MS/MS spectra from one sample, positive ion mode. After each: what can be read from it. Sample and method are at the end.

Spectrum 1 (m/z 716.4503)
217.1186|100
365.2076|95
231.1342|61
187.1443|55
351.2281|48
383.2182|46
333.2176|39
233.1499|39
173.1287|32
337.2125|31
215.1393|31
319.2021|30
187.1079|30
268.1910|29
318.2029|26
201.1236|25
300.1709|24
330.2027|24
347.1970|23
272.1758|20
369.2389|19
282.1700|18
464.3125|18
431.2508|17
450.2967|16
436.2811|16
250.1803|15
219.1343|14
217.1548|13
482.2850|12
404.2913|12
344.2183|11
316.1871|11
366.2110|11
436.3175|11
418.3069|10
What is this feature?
Unknown. tR 284 s.

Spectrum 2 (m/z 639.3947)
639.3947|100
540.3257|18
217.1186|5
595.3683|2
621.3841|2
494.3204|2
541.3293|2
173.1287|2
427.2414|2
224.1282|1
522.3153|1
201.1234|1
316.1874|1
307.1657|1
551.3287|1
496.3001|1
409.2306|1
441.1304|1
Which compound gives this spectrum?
Precursor loses H2O to 621.3841. Formula candidates: C32H55N4O9+ 0.13. tR 285 s.

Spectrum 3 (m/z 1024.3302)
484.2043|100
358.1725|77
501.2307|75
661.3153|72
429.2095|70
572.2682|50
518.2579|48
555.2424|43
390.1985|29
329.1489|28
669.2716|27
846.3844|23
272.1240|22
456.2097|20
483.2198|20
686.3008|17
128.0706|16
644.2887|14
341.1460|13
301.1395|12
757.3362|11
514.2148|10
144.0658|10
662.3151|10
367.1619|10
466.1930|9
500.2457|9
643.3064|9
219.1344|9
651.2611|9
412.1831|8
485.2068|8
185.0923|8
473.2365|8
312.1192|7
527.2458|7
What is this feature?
Low-mass fragments fit 144.0658 C6H10NO3+. tR 286 s.

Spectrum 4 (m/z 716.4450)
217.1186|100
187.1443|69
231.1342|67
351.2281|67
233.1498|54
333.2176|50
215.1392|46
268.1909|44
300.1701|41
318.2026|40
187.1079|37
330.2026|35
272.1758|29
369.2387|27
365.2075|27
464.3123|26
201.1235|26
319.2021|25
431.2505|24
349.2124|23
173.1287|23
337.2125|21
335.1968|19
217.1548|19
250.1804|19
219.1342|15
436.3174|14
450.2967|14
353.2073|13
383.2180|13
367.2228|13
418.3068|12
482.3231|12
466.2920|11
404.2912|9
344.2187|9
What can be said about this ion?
Not annotated. tR 287 s.

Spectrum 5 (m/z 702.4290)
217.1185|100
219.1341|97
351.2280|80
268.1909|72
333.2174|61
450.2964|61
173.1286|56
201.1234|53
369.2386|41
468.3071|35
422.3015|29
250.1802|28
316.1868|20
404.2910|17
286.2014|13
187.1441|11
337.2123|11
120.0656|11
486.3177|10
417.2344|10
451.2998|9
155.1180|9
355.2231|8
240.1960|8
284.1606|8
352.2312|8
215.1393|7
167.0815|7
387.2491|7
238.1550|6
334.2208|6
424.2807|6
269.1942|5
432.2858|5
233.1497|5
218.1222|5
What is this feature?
Low-mass fragments fit 155.1180 C8H15N2O+, 120.0656 C4H10NO3+. Formula candidates: C33H60N5O11+ 0.11. tR 288 s.

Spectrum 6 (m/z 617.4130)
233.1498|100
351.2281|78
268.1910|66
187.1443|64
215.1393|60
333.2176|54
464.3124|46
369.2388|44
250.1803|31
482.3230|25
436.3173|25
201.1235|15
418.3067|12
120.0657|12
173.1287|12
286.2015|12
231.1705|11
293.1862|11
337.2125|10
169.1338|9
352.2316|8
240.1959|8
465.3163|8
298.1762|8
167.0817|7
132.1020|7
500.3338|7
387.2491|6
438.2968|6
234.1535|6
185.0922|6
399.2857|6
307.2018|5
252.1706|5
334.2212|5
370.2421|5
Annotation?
Low-mass fragments fit 169.1338 C9H17N2O+, 167.0817 C8H11N2O2+, 132.1020 C6H14NO2+, 120.0657 C4H10NO3+. tR 288 s.

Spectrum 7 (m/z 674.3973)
309.1809|100 (C16H25N2O4+)
327.1915|73 (C16H27N2O5+)
217.1184|62 (C9H17N2O4+)
187.1441|45 (C9H19N2O2+)
226.1438|23 (C12H20NO3+)
394.2702|23 (C21H36N3O4+)
215.1392|20 (C10H19N2O3+)
330.2023|17 (C15H28N3O5+)
323.1966|13 (C17H27N2O4+)
283.1653|10 (C14H23N2O4+)
244.1544|10
440.2756|9 (C22H38N3O6+)
310.1844|9
341.2072|7 (C17H29N2O5+)
167.0816|7 (C8H11N2O2+)
328.1950|7
422.2651|7 (C22H36N3O5+)
216.1595|6 (C11H22NO3+)
173.1285|6 (C8H17N2O2+)
431.2503|5
201.1233|4
Best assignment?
Tentative composition C31H56N5O11+. (p = 0.59). tR 288 s.

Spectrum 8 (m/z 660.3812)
309.1812|100 (C16H25N2O4+)
217.1185|71 (C9H17N2O4+)
327.1919|71 (C16H27N2O5+)
173.1286|44 (C8H17N2O2+)
380.2547|28 (C20H34N3O4+)
201.1235|23
295.1654|21 (C15H23N2O4+)
313.1760|20 (C15H25N2O5+)
323.1967|19 (C17H27N2O4+)
316.1867|19 (C14H26N3O5+)
226.1439|15 (C12H20NO3+)
187.1443|14 (C9H19N2O2+)
426.2604|13 (C21H36N3O6+)
153.0660|13 (C7H9N2O2+)
244.1546|12
203.1027|11 (C8H15N2O4+)
310.1847|11
326.1794|9
408.2496|9 (C21H34N3O5+)
308.1695|9 (C13H26NO7+)
293.1864|9 (C16H25N2O3+)
215.1391|8 (C10H19N2O3+)
328.1956|8
283.1653|8 (C14H23N2O4+)
341.2075|7 (C17H29N2O5+)
307.1658|7 (C16H23N2O4+)
167.0816|7 (C8H11N2O2+)
311.1968|6 (C16H27N2O4+)
337.2126|6 (C18H29N2O4+)
240.1594|6 (C13H22NO3+)
325.1758|6 (C16H25N2O5+)
417.2342|6
216.1596|6 (C11H22NO3+)
224.1395|6 (C11H18N3O2+)
218.1222|6
302.1710|5 (C13H24N3O5+)
Which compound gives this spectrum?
Likely formula C30H53N5O11 ([M+H]+, ion C30H54N5O11+). (p = 0.75). tR 288 s.

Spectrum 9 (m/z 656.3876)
217.1186|100 (C9H17N2O4+)
231.1342|28 (C10H19N2O4+)
173.1287|28 (C8H17N2O2+)
201.1234|24
323.1970|18 (C17H27N2O4+)
316.1870|15 (C14H26N3O5+)
422.2653|13 (C22H36N3O5+)
394.2705|12 (C21H36N3O4+)
187.1443|10 (C9H19N2O2+)
341.2073|10 (C17H29N2O5+)
309.1810|10 (C16H25N2O4+)
417.2345|9 (C18H33N4O7+)
330.2023|8 (C15H28N3O5+)
240.1594|7 (C13H22NO3+)
218.1219|7
271.1654|6 (C13H23N2O4+)
440.2755|6 (C22H38N3O6+)
155.1180|6 (C8H15N2O+)
482.2625|5 (C22H36N5O7+)
327.1918|5 (C16H27N2O5+)
298.1766|5 (C14H24N3O4+)
167.0816|5 (C8H11N2O2+)
305.1867|5 (C17H25N2O3+)
183.1495|4 (C10H19N2O+)
404.2562|4
376.2598|4 (C21H34N3O3+)
291.1702|4 (C16H23N2O3+)
215.1392|4 (C10H19N2O3+)
What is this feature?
Likely formula C31H53N5O10 ([M+H]+, ion C31H54N5O10+). (p = 0.84). tR 289 s.

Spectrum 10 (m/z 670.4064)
217.1186|100 (C9H17N2O4+)
231.1341|49 (C10H19N2O4+)
652.3523|31
319.2019|24 (C18H27N2O3+)
173.1286|18 (C8H17N2O2+)
201.1234|16
330.2026|16 (C15H28N3O5+)
316.1870|14 (C14H26N3O5+)
390.2755|12 (C22H36N3O3+)
305.1864|11 (C17H25N2O3+)
418.2705|11 (C23H36N3O4+)
417.2351|10 (C18H33N4O7+)
431.2507|10 (C19H35N4O7+)
187.1442|9 (C9H19N2O2+)
323.1966|8 (C17H27N2O4+)
337.2121|8 (C18H29N2O4+)
215.1391|7 (C10H19N2O3+)
653.3546|6
581.3166|6 (C28H45N4O9+ (C4H11NO lost))
218.1222|6
153.0913|6 (C9H13O2+)
436.2790|5
183.1495|5 (C10H19N2O+)
624.4001|5 (C31H54N5O8+ (CH2O2 lost))
285.1806|5 (C14H25N2O4+)
298.1760|5 (C14H24N3O4+)
167.0815|4 (C8H11N2O2+)
183.1129|4 (C9H15N2O2+)
634.3822|4 (C32H52N5O8+ (2 H2O lost))
482.2611|4 (C22H36N5O7+)
Best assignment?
Tentative composition C32H56N5O10+. (p = 0.75). tR 289 s.

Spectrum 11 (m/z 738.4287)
738.4284|100 (C36H60N5O11+ precursor)
706.4004|20 (C35H56N5O10+ (CH4O lost))
720.4162|12 (C36H58N5O10+ (H2O lost))
667.3893|6 (C33H55N4O10+ (C3H5NO lost))
607.3691|5 (C31H51N4O8+)
707.4041|4
650.3096|3
721.4218|3
694.4017|3 (C34H56N5O10+ (C2H4O lost))
710.4326|2 (C35H60N5O10+ (CO lost))
649.3817|2 (C33H53N4O9+ (C3H7NO2 lost))
694.3375|2
451.2238|1
217.1188|1 (C9H17N2O4+)
695.4030|1
651.3145|1
538.2836|1
608.3752|1
Annotation?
Tentative composition C36H60N5O11+. (p = 0.58). tR 290 s.

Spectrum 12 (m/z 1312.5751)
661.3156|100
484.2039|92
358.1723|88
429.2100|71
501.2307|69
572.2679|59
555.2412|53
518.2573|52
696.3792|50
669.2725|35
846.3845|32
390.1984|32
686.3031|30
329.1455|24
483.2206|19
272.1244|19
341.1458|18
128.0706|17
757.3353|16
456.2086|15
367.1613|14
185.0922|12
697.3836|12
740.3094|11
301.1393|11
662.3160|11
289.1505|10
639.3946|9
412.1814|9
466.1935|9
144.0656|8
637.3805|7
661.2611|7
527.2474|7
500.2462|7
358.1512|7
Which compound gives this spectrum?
Low-mass fragments fit 144.0656 C6H10NO3+. tR 291 s.

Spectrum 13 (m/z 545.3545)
201.1235|100
327.2282|39 (C17H31N2O4+)
219.1342|12 (C9H19N2O4+)
279.1707|7 (C15H23N2O3+)
165.1024|5 (C9H13N2O+)
202.1271|4
328.2315|4
297.1813|4 (C15H25N2O4+)
Which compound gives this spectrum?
[M+H]+ of C26H48N4O8; a weak lead is CC(C)CCCCC(=O)N(O)CCCCCNC(=O)CCC(=O)N(O)CCCCCNC(=O)CCC(=O)O or something close to it. Likely class: Fatty Acyls. (p = 0.68). tR 291 s.
Possible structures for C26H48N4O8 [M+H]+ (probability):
  CC(C)CCCCC(=O)N(O)CCCCCNC(=O)CCC(=O)N(O)CCCCCNC(=O)CCC(=O)O (0.11)
  none of these (0.89)

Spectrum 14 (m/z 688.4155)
217.1186|100 (C9H17N2O4+)
323.1969|58 (C17H27N2O4+)
231.1342|49 (C10H19N2O4+)
201.1236|46
341.2076|40 (C17H29N2O5+)
187.1444|39 (C9H19N2O2+)
309.1813|35 (C16H25N2O4+)
327.1918|25 (C16H27N2O5+)
337.2124|19 (C18H29N2O4+)
215.1393|19 (C10H19N2O3+)
330.2027|18 (C15H28N3O5+)
240.1596|18 (C13H22NO3+)
173.1286|17 (C8H17N2O2+)
319.2019|17 (C18H27N2O3+)
327.2274|15 (C17H31N2O4+)
408.2864|14 (C22H38N3O4+)
316.1868|13 (C14H26N3O5+)
436.2809|13 (C23H38N3O5+)
361.2447|12 (C16H33N4O5+)
417.2352|12
305.1866|10 (C17H25N2O3+)
218.1219|10
394.2712|9 (C21H36N3O4+)
454.2909|9 (C23H40N3O6+)
344.2186|8 (C16H30N3O5+)
390.2761|8 (C22H36N3O3+)
431.2505|8
418.2702|8 (C23H36N3O4+)
167.0816|7 (C8H11N2O2+)
258.1703|7
297.1811|6 (C15H25N2O4+)
634.3810|6 (C32H52N5O8+ (3 H2O lost))
652.3918|6 (C32H54N5O9+ (2 H2O lost))
202.1268|6
401.2396|5
233.1500|5 (C10H21N2O4+)
Which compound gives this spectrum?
Tentative composition C32H58N5O11+. Another ion of the same compound would help confirm this. (p = 0.56). tR 291 s.

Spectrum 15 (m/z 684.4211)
231.1342|100 (C10H19N2O4+)
217.1186|46 (C9H17N2O4+)
319.2019|21 (C18H27N2O3+)
333.2176|20 (C19H29N2O3+)
187.1443|19 (C9H19N2O2+)
666.3669|19
173.1285|15 (C8H17N2O2+)
201.1236|14
337.2128|13 (C18H29N2O4+)
215.1392|12 (C10H19N2O3+)
351.2282|12 (C19H31N2O4+)
330.2025|11 (C15H28N3O5+)
344.2183|11 (C16H30N3O5+)
404.2914|9 (C23H38N3O3+)
305.1860|9 (C17H25N2O3+)
323.1968|9 (C17H27N2O4+)
431.2506|9 (C19H35N4O7+)
436.2812|7 (C23H38N3O5+)
652.3527|7
390.2764|6 (C22H36N3O3+)
167.0817|6 (C8H11N2O2+)
316.1873|6 (C14H26N3O5+)
197.1652|6 (C11H21N2O+)
445.2666|6 (C20H37N4O7+)
153.0912|5 (C9H13O2+)
299.1964|5 (C15H27N2O4+)
169.1337|5 (C9H17N2O+)
450.2970|5 (C24H40N3O5+)
326.2075|4 (C16H28N3O4+)
665.3154|4
496.2765|4 (C23H38N5O7+)
102.0915|4 (C5H12NO+)
Annotation?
Tentative composition C33H58N5O10+. (p = 0.66). tR 292 s.

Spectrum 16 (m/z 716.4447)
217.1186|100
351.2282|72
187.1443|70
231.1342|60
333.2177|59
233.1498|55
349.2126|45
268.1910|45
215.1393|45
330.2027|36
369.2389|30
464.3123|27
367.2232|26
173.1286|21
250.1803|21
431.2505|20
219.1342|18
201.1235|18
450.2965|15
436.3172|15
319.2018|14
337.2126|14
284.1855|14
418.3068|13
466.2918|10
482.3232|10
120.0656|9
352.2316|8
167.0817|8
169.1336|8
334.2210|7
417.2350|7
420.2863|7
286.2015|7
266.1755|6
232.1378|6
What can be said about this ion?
Low-mass fragments fit 167.0817 C8H11N2O2+, 120.0656 C4H10NO3+. Formula candidates: C34H62N5O11+ 0.10. tR 293 s.

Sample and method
Sample origin: Streptomyces sp.
Mass spectrometer: Q Exactive
This injection: material: culture extract; extract: methanol; medium: ISP-2 agar; method: C18 reversed phase, positive mode DDA, Q Exactive; time: 14 days
Study: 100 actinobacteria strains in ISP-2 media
